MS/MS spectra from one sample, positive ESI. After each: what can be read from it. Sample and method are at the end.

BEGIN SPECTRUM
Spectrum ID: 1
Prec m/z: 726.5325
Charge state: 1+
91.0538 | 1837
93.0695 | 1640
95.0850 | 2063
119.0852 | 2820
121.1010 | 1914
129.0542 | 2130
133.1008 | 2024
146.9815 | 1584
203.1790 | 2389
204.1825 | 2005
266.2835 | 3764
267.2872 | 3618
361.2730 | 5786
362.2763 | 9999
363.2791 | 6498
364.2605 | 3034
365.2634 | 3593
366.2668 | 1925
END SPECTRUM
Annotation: Fragments with one fitting formula: 133.1008 C10H13+, 121.1010 C9H13+, 119.0852 C9H11+, 95.0850 C7H11+, 93.0695 C7H9+, 91.0538 C7H7+. Often a marker: 91.0538 (benzyl or tropylium); isomers are possible. RT 55.3 min.

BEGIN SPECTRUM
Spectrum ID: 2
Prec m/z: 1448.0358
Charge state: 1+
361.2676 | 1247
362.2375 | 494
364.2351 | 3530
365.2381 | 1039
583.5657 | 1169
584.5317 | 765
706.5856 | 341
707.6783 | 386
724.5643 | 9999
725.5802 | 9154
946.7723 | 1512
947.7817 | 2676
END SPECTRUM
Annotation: The ion is C82H149N2O14P2+. This ion alone may not settle the call. Much of the strong signal is not assigned to this ion. RT 55.3 min.

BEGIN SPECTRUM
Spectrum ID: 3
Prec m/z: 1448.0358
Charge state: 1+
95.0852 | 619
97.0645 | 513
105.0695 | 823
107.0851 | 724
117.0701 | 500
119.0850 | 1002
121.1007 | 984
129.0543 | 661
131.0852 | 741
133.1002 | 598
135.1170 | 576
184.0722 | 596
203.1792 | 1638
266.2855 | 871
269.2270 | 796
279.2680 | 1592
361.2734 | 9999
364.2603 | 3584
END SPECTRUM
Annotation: A weak lead: PE O-36:5, C41H74NO7P, [2M+H]+. This ion alone may not settle the call. Confidence 0.51. RT 55.3 min.
Peaks: 364.2603 = C18H39NO4P+; 361.2734 = C23H37O3+; 279.2680 = C19H35O+; 203.1792 = C15H23+; 184.0722 = C5H15NO4P+; 135.1170 = C10H15+; 133.1002 = C10H13+; 131.0852 = C10H11+; 129.0543 = C6H9O3+; 121.1007 = C9H13+; 119.0850 = C9H11+; 117.0701 = C9H9+; 107.0851 = C8H11+; 105.0695 = C8H9+; 97.0645 = C6H9O+; 95.0852 = C7H11+

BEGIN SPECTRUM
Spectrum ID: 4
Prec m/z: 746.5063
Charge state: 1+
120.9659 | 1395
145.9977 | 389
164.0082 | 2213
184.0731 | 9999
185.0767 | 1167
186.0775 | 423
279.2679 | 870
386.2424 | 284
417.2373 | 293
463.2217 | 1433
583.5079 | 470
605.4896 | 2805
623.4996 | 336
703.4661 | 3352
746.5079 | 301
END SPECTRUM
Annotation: Tentative composition C41H74NNaO7P+. Confidence 0.72. RT 55.5 min.
Peaks: 746.5079 = C41H74NNaO7P+ precursor; 703.4661 = C39H69NaO7P+ (C2H5N lost); 463.2217 = C23H37NaO6P+; 279.2679 = C19H35O+; 164.0082 = C2H8NNaO4P+

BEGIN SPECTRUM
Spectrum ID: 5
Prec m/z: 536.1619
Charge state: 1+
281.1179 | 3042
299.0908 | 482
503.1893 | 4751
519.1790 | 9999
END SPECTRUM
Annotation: Likely siloxane background ion. This scan alone may not settle the call. Confidence 0.93. RT 55.5 min.

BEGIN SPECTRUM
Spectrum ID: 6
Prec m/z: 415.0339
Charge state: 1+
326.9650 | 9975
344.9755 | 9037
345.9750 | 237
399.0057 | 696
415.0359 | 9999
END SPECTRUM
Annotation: Likely inorganic or metal-containing ion. Confidence 0.80. RT 55.6 min.

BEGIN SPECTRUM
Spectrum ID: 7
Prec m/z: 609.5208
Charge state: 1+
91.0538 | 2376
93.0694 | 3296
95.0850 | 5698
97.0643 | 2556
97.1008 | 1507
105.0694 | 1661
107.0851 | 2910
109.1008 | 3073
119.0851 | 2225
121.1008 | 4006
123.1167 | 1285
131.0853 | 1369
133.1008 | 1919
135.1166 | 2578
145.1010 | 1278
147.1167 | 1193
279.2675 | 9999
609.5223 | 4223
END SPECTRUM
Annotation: Formula candidates: C41H69O3+ (100% of fragment height). The first would be C41H68O3 as [M+H]+. If C41H69O3+: peaks explained: 279.2675 C19H35O+, 147.1167 C11H15+, 145.1010 C11H13+, 135.1166 C10H15+, 133.1008 C10H13+, 131.0853 C10H11+, 123.1167 C9H15+, 121.1008 C9H13+, 119.0851 C9H11+, 109.1008 C8H13+, 107.0851 C8H11+, 105.0694 C8H9+, 97.1008 C7H13+, 97.0643 C6H9O+, 95.0850 C7H11+, 93.0694 C7H9+, 91.0538 C7H7+. RT 55.8 min.

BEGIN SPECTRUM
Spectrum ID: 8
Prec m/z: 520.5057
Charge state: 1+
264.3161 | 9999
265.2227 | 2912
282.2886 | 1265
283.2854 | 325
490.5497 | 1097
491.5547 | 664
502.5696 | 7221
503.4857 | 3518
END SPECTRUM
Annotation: Tentative composition C34H66NO2+. This scan alone may not settle the call. Much of the strong signal is not assigned to this ion. RT 56.0 min.

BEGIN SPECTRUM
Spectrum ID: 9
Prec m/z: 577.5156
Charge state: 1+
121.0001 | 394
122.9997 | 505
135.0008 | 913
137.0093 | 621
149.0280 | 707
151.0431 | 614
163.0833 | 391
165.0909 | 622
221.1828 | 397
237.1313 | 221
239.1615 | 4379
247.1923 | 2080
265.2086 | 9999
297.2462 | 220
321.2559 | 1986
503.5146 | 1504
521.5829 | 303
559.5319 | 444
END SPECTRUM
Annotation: Tentative composition C37H69O4+. This scan alone may not settle the call. RT 56.0 min.

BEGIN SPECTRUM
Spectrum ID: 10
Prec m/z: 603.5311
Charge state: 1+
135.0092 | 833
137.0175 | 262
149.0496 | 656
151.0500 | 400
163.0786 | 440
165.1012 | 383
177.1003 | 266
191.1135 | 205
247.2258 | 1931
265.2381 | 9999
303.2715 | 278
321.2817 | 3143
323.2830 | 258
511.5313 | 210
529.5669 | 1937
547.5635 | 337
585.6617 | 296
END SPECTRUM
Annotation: Tentative composition C39H71O4+. This scan alone may not settle the call. RT 56.3 min.

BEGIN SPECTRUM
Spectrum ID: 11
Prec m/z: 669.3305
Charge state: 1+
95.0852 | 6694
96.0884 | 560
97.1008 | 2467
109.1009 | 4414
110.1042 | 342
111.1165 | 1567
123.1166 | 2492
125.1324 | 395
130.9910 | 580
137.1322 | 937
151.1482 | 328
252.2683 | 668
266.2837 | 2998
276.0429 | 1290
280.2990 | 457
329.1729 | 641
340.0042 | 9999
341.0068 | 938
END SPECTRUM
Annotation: Fragments with one fitting formula: 137.1322 C10H17+, 123.1166 C9H15+, 111.1165 C8H15+, 109.1009 C8H13+, 97.1008 C7H13+, 95.0852 C7H11+. RT 56.5 min.

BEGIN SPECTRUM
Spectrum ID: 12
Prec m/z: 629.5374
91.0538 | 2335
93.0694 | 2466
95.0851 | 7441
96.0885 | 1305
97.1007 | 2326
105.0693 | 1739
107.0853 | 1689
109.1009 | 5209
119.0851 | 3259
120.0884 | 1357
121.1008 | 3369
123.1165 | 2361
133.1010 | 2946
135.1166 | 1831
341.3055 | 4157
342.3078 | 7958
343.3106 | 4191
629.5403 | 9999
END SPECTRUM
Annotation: Fragments with one fitting formula: 135.1166 C10H15+, 133.1010 C10H13+, 123.1165 C9H15+, 121.1008 C9H13+, 119.0851 C9H11+, 109.1009 C8H13+, 107.0853 C8H11+, 105.0693 C8H9+, 97.1007 C7H13+, 95.0851 C7H11+, 93.0694 C7H9+, 91.0538 C7H7+. Often a marker: 91.0538 (benzyl or tropylium); isomers are possible. RT 56.9 min.

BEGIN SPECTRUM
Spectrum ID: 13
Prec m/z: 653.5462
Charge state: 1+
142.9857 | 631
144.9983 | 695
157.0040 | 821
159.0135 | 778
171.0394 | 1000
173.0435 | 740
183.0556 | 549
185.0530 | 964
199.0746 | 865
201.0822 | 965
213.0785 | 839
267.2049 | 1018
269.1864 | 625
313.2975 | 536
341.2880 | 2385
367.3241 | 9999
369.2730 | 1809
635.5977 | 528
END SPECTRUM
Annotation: The ion is C43H73O4+. This scan alone may not settle the call. RT 57.0 min.

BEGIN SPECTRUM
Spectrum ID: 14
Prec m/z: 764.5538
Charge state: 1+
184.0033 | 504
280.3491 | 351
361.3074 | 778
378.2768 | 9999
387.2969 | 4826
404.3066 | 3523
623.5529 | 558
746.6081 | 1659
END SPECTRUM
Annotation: Probably PC O-36:6, C44H78NO7P, as [M+H]+. Confidence 0.70. RT 57.1 min.
Peaks: 623.5529 = C39H76O3P+ (C5H3NO4 lost); 361.3074 = C24H41O2+

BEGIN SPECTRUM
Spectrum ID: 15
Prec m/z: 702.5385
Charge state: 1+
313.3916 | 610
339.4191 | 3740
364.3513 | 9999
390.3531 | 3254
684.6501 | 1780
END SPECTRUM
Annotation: The ion is C39H77NO7P+. This scan alone may not settle the call. Much of the strong signal is not assigned to this ion. RT 57.5 min.

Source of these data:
Species: Homo sapiens
Instrument: LTQ Orbitrap Velos
Preparation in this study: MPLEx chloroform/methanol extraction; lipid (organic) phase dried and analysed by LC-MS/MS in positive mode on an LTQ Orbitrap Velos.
Sample: method: lipidomics, positive mode; time: 0 hours; material: Calu-3 2B4 cells; treatment: icMERS-CoV infection
Project: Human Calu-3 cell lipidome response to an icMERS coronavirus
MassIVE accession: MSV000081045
